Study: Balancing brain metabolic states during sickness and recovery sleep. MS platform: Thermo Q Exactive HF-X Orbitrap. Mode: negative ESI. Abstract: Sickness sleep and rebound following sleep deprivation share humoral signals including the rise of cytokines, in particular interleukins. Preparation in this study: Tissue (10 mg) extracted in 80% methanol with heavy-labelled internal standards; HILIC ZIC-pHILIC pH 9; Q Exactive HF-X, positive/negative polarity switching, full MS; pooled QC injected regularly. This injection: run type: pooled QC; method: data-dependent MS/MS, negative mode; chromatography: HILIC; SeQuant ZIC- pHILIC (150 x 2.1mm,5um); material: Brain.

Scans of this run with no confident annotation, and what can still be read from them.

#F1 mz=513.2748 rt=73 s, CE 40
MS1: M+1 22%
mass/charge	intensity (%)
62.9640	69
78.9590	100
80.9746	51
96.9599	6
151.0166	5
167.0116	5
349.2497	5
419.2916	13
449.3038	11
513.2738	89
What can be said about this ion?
Candidate ion formulas, none certain: C23H47O8P2- 0.90. If C23H47O8P2-: fragments: 419.2916 C22H44O5P-, 167.0116 C4H8O5P-, 151.0166 C4H8O4P-, 80.9746 H2O3P-, 78.9590 O3P-.

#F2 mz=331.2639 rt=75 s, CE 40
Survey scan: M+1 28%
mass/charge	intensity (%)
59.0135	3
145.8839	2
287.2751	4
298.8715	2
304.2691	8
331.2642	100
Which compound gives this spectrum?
Tentative composition C22H35O2-.

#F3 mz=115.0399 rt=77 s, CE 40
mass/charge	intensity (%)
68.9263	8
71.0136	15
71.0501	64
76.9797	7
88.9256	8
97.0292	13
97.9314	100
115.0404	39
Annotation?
Ion C5H7O3-, likely [M-H]- of C5H8O3; structure open. The spectrum may be mixed.

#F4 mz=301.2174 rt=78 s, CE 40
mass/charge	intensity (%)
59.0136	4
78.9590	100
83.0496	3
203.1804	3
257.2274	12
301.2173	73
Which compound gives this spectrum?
Tentative composition C20H29O2-. Some main peaks are unassigned, so the spectrum may be mixed. The spectrum may be mixed.

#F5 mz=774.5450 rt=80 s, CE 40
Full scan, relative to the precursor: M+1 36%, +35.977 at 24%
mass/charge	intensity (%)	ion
59.0136	8	C2H3O2-
78.9589	50	O3P-
140.0114	13	C2H7NO4P-
196.0380	11	C5H11NO5P-
283.2428	32	C21H31-
327.2327	100	C22H31O2-
328.2362	6
329.2475	7	C22H33O2-
464.3141	15	C23H47NO6P-
774.5428	14	C45H77NO7P- precursor
Identity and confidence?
A weak lead: PE O-40:7, C45H78NO7P, [M-H]-.

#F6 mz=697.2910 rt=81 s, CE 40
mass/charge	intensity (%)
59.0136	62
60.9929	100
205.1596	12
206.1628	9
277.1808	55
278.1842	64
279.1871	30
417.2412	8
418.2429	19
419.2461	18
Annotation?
Candidate ion formulas, none certain: C24H50N4O17P- 0.57. If C24H50N4O17P-: peaks explained: 419.2461 C23H36N2O3P-, 417.2412 C21H38O6P-, 277.1808 C17H25O3-, 205.1596 C14H21O-, 60.9929 CHO3-, 59.0136 C2H3O2-. The spectrum may be mixed.

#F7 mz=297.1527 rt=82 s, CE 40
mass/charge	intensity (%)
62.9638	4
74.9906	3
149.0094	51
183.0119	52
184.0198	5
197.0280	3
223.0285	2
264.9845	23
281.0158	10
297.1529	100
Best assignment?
Tentatively 4-decan-3-ylbenzenesulfonic acid, CCCCCCCC(CC)c1ccc(S(=O)(=O)O)cc1 or a related isomer (C16H26O3S, [M-H]-). The spectrum may be mixed.

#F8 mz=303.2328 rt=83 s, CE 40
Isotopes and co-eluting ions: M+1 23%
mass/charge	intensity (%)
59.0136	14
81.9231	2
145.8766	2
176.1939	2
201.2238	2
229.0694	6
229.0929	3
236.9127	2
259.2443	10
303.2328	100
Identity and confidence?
Tentative composition C20H31O2-. Possibly formed in the source.
